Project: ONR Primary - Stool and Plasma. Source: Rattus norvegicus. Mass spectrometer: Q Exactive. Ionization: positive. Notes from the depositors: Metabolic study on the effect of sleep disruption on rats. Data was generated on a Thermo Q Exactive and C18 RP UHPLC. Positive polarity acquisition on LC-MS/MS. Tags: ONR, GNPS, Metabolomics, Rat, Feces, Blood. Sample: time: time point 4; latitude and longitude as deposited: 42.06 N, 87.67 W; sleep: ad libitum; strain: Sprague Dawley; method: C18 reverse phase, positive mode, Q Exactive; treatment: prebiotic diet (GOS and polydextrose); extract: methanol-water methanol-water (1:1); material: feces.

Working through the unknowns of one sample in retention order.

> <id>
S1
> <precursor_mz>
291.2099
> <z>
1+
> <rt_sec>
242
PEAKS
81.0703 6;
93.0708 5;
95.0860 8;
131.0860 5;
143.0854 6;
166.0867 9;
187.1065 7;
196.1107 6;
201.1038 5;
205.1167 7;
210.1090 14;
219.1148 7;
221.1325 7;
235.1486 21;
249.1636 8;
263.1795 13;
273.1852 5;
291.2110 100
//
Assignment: Best ion formula, uncertain: C22H27+. Another ion of the same compound would help confirm this. Confidence 0.55.
Fragment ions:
- 81.0703: C6H9+
- 93.0708: C7H9+
- 95.0860: C7H11+
- 131.0860: C10H11+
- 143.0854: C11H11+
- 221.1325: C17H17+ (loss of C5H10)
- 235.1486: C18H19+ (loss of C4H8)
- 249.1636: C19H21+ (loss of C3H6)
- 263.1795: C20H23+ (loss of C2H4)
- 291.2110: C22H27+ precursor

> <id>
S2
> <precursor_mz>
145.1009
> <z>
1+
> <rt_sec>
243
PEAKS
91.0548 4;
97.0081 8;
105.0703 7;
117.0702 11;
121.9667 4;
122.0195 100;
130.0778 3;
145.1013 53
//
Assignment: The ion is C11H13+. Much of the strong signal is not assigned to this ion.

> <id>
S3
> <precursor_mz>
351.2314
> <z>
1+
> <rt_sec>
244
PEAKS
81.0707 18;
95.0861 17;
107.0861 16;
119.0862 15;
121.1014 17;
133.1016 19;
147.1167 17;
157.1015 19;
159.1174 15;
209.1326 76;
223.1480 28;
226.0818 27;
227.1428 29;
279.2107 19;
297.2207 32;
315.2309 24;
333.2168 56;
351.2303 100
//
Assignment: Fragments with one fitting formula: 159.1174 C12H15+, 157.1015 C12H13+, 147.1167 C11H15+, 133.1016 C10H13+, 121.1014 C9H13+, 119.0862 C9H11+, 107.0861 C8H11+, 95.0861 C7H11+.

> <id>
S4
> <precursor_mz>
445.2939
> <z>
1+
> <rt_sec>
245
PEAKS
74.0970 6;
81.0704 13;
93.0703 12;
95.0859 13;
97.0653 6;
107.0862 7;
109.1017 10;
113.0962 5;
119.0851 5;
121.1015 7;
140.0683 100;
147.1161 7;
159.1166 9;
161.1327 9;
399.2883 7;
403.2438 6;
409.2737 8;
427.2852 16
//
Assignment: The ion is C27H41O5+.

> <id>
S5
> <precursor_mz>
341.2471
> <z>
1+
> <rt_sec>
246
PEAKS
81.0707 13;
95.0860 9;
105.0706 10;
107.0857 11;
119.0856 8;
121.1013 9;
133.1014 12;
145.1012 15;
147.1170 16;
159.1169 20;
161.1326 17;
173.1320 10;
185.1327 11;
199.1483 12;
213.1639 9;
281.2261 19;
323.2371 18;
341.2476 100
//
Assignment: C23H33O2+; most likely C23H36O4 as [M+H-2H2O]+. No structure assigned. Likely class: Steroids and steroid derivatives. Confidence 0.84.
Structure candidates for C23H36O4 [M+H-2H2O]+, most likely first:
- CC(CC(=O)O)C1CCC2C3C=CC4CC(O)CCC4(C)C3CC(O)C12C (8%)
- CC(CC(=O)O)C1C=CC2C3C(O)CC4CC(O)CCC4(C)C3CCC12C (in silico) (3%)
- other (89%)
Fragment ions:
- 81.0707: C6H9+
- 95.0860: C7H11+
- 105.0706: C8H9+
- 107.0857: C8H11+
- 119.0856: C9H11+
- 121.1013: C9H13+
- 133.1014: C10H13+
- 145.1012: C11H13+
- 147.1170: C11H15+
- 159.1169: C12H15+
- 161.1326: C12H17+
- 173.1320: C13H17+
- 185.1327: C14H17+
- 199.1483: C15H19+
- 213.1639: C16H21+
- 281.2261: C21H29+ (loss of C2H4O2)
- 323.2371: C23H31O+ (loss of H2O)
- 341.2476: C23H33O2+ precursor

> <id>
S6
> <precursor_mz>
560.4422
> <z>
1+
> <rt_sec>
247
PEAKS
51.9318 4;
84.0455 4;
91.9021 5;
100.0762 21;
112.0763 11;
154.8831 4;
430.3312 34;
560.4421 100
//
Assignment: C33H58N3O4+; most likely C33H57N3O4 as [M+H]+. No structure assigned. Confidence 0.75.
Structure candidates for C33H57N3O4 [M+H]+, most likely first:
- CC(=O)NCCCCNCCCNC(=O)CC=C(C)C1CCC2C3C(O)CC4CC(O)CCC4(C)C3CCC12C (in silico) (17%)
- other (83%)
Fragment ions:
- 84.0455: C4H6NO+
- 100.0762: C5H10NO+
- 112.0763: C6H10NO+
- 430.3312: C27H44NO3+
- 560.4421: C33H58N3O4+ precursor

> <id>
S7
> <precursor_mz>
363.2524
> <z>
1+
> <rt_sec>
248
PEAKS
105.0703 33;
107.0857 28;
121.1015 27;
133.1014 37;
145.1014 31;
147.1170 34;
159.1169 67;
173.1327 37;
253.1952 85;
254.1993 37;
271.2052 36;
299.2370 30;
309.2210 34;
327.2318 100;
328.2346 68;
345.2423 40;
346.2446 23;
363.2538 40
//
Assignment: C22H35O4+; most likely C22H34O4 as [M+H]+. No structure assigned. Likely class: Steroids and steroid derivatives. Confidence 0.82.
Structure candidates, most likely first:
- Dinorhyocholic acid, CC(C(=O)O)C1CCC2C3C(O)C(O)C4CC(O)CCC4(C)C3CCC12C as [M+H-H2O]+ (12%)
- CC1C(=O)OC2CC3C4CCC5CC(O)C(O)CC5(C)C4CCC3(C)C21 as [M+H]+ (9%)
- CC(C(=O)O)C1CCC2C3CCC4CC(O)CCC4(C)C3C(=O)CC12C as [M+H]+ (8%)
- Dinoravicholic acid, CC(C(=O)O)C1C(O)CC2C3C(O)CC4CC(O)CCC4(C)C3CCC21C as [M+H-H2O]+ (7%)
- other (64%)
Fragment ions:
- 105.0703: C8H9+
- 107.0857: C8H11+
- 121.1015: C9H13+
- 133.1014: C10H13+
- 145.1014: C11H13+
- 147.1170: C11H15+
- 159.1169: C12H15+
- 173.1327: C13H17+
- 253.1952: C19H25+
- 299.2370: C21H31O+ (loss of CH2O2 + H2O)
- 309.2210: C22H29O+ (loss of 3 H2O)
- 327.2318: C22H31O2+ (loss of 2 H2O)
- 345.2423: C22H33O3+ (loss of H2O)
- 363.2538: C22H35O4+ precursor

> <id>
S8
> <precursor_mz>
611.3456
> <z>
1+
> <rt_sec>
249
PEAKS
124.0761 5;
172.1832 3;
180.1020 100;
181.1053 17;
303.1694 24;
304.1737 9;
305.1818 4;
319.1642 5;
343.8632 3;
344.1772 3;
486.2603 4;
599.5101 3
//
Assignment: C33H47N4O7+; most likely C33H46N4O7 as [M+H]+. No structure assigned. A better scan would help confirm this. Confidence 0.75.
Fragment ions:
- 124.0761: C7H10NO+
- 180.1020: C10H14NO2+
- 486.2603: C26H36N3O6+

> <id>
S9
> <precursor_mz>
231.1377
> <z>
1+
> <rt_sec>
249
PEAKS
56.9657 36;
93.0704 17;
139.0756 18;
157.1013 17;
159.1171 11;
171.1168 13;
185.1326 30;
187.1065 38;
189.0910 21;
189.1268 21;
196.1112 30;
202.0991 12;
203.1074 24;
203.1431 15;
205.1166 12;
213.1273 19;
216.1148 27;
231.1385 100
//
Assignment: The ion is C15H19O2+. Confidence 0.99.
Fragment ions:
- 93.0704: C7H9+
- 139.0756: C8H11O2+ (loss of C7H8)
- 157.1013: C12H13+ (loss of C3H6O2)
- 159.1171: C12H15+ (loss of C3H4O2)
- 171.1168: C13H15+ (loss of C2H4O2)
- 185.1326: C14H17+ (loss of CH2O2)
- 189.0910: C12H13O2+ (loss of C3H6)
- 202.0991: C13H14O2+•
- 203.1074: C13H15O2+ (loss of C2H4)
- 203.1431: C14H19O+ (loss of CO)
- 213.1273: C15H17O+ (loss of H2O)
- 216.1148: C14H16O2+•
- 231.1385: C15H19O2+ precursor

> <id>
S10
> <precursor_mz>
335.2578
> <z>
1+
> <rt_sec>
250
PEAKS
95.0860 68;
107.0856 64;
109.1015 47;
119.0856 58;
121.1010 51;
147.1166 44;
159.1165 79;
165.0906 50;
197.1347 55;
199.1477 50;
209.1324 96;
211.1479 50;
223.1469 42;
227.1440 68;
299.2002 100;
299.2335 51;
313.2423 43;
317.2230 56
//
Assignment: C21H35O3+; most likely C21H34O3 as [M+H]+. No structure assigned.

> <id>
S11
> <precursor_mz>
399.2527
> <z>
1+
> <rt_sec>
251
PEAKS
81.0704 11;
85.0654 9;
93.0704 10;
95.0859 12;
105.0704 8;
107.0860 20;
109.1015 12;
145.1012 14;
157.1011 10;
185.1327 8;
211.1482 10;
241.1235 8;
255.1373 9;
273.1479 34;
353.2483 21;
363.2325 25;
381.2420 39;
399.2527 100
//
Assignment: The ion is C25H35O4+. Likely class: Prenol lipids. Confidence 1.00.
Fragment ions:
- 81.0704: C6H9+
- 85.0654: C5H9O+
- 93.0704: C7H9+
- 95.0859: C7H11+
- 105.0704: C8H9+
- 107.0860: C8H11+
- 109.1015: C8H13+
- 145.1012: C11H13+
- 157.1011: C12H13+
- 185.1327: C14H17+
- 211.1482: C16H19+
- 241.1235: C16H17O2+
- 353.2483: C24H33O2+ (loss of CH2O2)
- 363.2325: C25H31O2+ (loss of 2 H2O)
- 399.2527: C25H35O4+ precursor

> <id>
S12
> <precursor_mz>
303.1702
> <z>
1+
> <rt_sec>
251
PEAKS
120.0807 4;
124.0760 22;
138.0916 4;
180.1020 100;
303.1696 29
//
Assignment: Best ion formula, uncertain: C17H23N2O3+. Confidence 0.53.
Fragment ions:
- 124.0760: C7H10NO+
- 180.1020: C10H14NO2+
- 303.1696: C17H23N2O3+ precursor

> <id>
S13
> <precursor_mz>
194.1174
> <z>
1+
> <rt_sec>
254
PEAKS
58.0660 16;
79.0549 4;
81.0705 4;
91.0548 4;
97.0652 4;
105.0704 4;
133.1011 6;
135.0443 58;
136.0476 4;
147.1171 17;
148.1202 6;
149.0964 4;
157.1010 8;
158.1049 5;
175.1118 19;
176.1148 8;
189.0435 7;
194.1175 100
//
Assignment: C11H16NO2+; most likely C11H15NO2 as [M+H]+. No structure assigned. Confidence 0.79.
Fragment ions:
- 58.0660: C3H8N+
- 79.0549: C6H7+
- 81.0705: C6H9+
- 91.0548: C7H7+
- 97.0652: C6H9O+ (loss of C5H7NO)
- 105.0704: C8H9+ (loss of C3H7NO2)
- 133.1011: C10H13+ (loss of CH3NO2)
- 135.0443: C8H7O2+ (loss of C3H9N)
- 149.0964: C10H13O+ (loss of CH3NO)
- 194.1175: C11H16NO2+ precursor

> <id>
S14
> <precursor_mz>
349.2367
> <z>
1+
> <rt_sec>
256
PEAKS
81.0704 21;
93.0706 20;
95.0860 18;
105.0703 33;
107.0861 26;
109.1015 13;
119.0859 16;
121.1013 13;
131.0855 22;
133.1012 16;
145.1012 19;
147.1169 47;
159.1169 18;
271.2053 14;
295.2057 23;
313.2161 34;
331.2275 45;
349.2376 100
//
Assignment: [M+H]+ of C21H32O4; a weak lead is Alfadolone, CC12CC(=O)C3C(CCC4CC(O)CCC43C)C1CCC2C(=O)CO or something close to it. Confidence 0.68.
Structure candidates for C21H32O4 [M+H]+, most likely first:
- Alfadolone, CC12CC(=O)C3C(CCC4CC(O)CCC43C)C1CCC2C(=O)CO (23%)
- CC(=O)C1(O)CCC2C3CCC4CC(O)CCC4(C)C3C(=O)CC21C (20%)
- CC(=O)C1CCC2C3CCC4CC(O)C(O)CC4(C)C3C(=O)CC12C (7%)
- other (50%)
Fragment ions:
- 81.0704: C6H9+
- 93.0706: C7H9+
- 95.0860: C7H11+
- 105.0703: C8H9+
- 107.0861: C8H11+
- 109.1015: C8H13+
- 119.0859: C9H11+
- 121.1013: C9H13+
- 131.0855: C10H11+
- 133.1012: C10H13+
- 145.1012: C11H13+
- 147.1169: C11H15+
- 159.1169: C12H15+
- 271.2053: C19H27O+ (loss of C2H6O3)
- 295.2057: C21H27O+ (loss of 3 H2O)
- 313.2161: C21H29O2+ (loss of 2 H2O)
- 331.2275: C21H31O3+ (loss of H2O)
- 349.2376: C21H33O4+ precursor

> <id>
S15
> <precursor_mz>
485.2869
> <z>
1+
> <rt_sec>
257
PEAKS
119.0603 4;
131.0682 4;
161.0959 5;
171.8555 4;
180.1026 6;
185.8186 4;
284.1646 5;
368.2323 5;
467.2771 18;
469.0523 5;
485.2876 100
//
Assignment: Best ion formula, uncertain: C27H42NaO6+. A better scan would help confirm this.

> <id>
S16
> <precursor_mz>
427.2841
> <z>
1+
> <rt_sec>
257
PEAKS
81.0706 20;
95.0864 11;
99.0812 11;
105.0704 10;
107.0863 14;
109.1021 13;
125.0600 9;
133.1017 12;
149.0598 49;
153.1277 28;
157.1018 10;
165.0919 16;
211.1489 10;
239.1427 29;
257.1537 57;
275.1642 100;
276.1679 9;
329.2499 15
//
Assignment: Best ion formula, uncertain: C27H39O4+. Confidence 0.87.
Fragment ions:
- 81.0706: C6H9+
- 95.0864: C7H11+
- 99.0812: C6H11O+
- 105.0704: C8H9+
- 107.0863: C8H11+
- 109.1021: C8H13+
- 125.0600: C7H9O2+
- 133.1017: C10H13+
- 149.0598: C9H9O2+
- 153.1277: C10H17O+
- 157.1018: C12H13+
- 165.0919: C10H13O2+
- 211.1489: C16H19+
- 239.1427: C17H19O+
- 257.1537: C17H21O2+
- 275.1642: C17H23O3+

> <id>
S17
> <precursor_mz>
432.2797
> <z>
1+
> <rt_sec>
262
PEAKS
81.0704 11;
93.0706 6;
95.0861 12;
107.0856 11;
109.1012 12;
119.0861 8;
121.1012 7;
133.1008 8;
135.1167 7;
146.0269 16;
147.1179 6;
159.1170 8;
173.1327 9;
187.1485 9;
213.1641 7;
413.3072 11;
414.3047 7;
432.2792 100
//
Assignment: C24H40NaO5+; most likely C24H40O5 as [M+Na]+. No structure assigned. The selected precursor is its M+1 isotope peak. Confidence 0.80.

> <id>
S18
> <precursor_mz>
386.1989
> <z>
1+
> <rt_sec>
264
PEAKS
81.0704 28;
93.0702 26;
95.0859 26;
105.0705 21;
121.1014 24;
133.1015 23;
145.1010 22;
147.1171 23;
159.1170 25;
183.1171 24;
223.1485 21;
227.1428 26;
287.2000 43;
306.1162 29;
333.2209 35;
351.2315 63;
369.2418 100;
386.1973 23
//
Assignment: Fragments with one fitting formula: 159.1170 C12H15+, 147.1171 C11H15+, 145.1010 C11H13+, 133.1015 C10H13+, 121.1014 C9H13+, 105.0705 C8H9+, 95.0859 C7H11+, 93.0702 C7H9+, 81.0704 C6H9+.

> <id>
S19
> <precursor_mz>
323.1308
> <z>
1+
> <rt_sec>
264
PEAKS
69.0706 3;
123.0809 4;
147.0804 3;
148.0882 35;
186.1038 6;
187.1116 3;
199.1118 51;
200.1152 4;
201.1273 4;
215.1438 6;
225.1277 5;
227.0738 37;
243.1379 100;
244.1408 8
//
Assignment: Tentative formulas, best first: C17H23O4S+ (81% of fragment height).

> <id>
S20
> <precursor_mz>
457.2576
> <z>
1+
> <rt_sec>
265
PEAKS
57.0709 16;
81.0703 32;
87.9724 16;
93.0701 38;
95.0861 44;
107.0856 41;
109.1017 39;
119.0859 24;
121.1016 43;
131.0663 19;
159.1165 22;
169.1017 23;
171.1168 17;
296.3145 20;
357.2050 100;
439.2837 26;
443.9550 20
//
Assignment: Fragments with one fitting formula: 171.1168 C13H15+, 169.1017 C13H13+, 121.1016 C9H13+, 119.0859 C9H11+, 109.1017 C8H13+, 107.0856 C8H11+, 95.0861 C7H11+, 93.0701 C7H9+, 81.0703 C6H9+.

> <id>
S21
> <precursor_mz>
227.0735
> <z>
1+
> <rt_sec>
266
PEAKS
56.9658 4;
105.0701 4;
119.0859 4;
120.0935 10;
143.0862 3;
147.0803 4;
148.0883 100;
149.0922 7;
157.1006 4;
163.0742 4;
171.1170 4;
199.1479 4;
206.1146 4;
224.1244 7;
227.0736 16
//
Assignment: Tentative formulas, best first: C11H15O3S+ (50% of fragment height).

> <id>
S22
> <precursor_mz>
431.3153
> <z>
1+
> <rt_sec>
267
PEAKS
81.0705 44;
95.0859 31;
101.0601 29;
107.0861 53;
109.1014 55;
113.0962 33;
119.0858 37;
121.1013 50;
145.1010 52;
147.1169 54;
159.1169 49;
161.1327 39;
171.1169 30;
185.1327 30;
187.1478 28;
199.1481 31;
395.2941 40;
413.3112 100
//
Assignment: The ion is C27H43O4+. Likely class: Steroids and steroid derivatives. Confidence 1.00.
Fragment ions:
- 81.0705: C6H9+
- 95.0859: C7H11+
- 101.0601: C5H9O2+
- 107.0861: C8H11+
- 109.1014: C8H13+
- 113.0962: C7H13O+
- 119.0858: C9H11+
- 121.1013: C9H13+
- 145.1010: C11H13+
- 147.1169: C11H15+
- 159.1169: C12H15+
- 161.1327: C12H17+
- 171.1169: C13H15+
- 185.1327: C14H17+
- 187.1478: C14H19+
- 199.1481: C15H19+

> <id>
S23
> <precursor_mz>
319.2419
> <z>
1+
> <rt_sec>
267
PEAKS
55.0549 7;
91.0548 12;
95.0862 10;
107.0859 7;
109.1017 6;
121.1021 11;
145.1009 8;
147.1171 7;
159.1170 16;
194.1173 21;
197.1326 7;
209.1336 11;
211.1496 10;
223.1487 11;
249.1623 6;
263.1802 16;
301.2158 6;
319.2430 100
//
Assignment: Best ion formula, uncertain: C24H31+. Confidence 0.77.
Fragment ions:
- 55.0549: C4H7+
- 91.0548: C7H7+
- 95.0862: C7H11+
- 107.0859: C8H11+
- 109.1017: C8H13+
- 121.1021: C9H13+
- 145.1009: C11H13+
- 147.1171: C11H15+
- 159.1170: C12H15+
- 197.1326: C15H17+
- 209.1336: C16H17+
- 223.1487: C17H19+ (loss of C7H12)
- 263.1802: C20H23+ (loss of C4H8)
- 319.2430: C24H31+ precursor

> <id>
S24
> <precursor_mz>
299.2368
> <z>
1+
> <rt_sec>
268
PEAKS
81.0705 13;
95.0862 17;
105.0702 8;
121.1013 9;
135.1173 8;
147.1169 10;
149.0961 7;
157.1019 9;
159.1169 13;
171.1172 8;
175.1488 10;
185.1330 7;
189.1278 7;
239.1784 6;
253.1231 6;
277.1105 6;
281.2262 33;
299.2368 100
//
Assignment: Tentatively 5beta-pregnan-3,20-dione, CC(=O)C1CCC2C3CCC4CC(=O)CCC4(C)C3CCC12C (C21H32O2, [M+H-H2O]+). Likely class: Steroids and steroid derivatives. Confidence 0.57.
Structure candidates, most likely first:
- 5beta-pregnan-3,20-dione, CC(=O)C1CCC2C3CCC4CC(=O)CCC4(C)C3CCC12C as [M+H-H2O]+ (57%)
- C=C1C(=C)C2C3CCC4CCCCC4(C)C3CCC2(C)C1=O as [M+H]+ (4%)
- C=C1CC2C3CC=C4CC(C)CCC4(C)C3CCC2(C)C1=O as [M+H]+ (4%)
- CC12CCC(O)CC1CCC1C2CCC23CCC(=O)C2CCC13 as [M+H-H2O]+ (4%)
- other (31%)
Fragment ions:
- 81.0705: C6H9+
- 95.0862: C7H11+
- 105.0702: C8H9+
- 121.1013: C9H13+
- 135.1173: C10H15+
- 147.1169: C11H15+
- 149.0961: C10H13O+
- 157.1019: C12H13+
- 159.1169: C12H15+
- 171.1172: C13H15+
- 175.1488: C13H19+
- 185.1330: C14H17+
- 189.1278: C13H17O+
- 281.2262: C21H29+ (loss of H2O)
- 299.2368: C21H31O+ precursor

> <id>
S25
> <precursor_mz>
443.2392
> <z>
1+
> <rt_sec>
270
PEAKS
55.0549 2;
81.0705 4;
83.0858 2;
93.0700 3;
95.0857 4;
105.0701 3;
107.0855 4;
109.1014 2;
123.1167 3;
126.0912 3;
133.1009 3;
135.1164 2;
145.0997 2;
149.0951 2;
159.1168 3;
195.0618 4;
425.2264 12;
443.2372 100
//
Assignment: Fragments with one fitting formula: 159.1168 C12H15+, 126.0912 C7H12NO+, 123.1167 C9H15+, 109.1014 C8H13+, 107.0855 C8H11+, 105.0701 C8H9+, 95.0857 C7H11+, 93.0700 C7H9+, 83.0858 C6H11+, 81.0705 C6H9+.
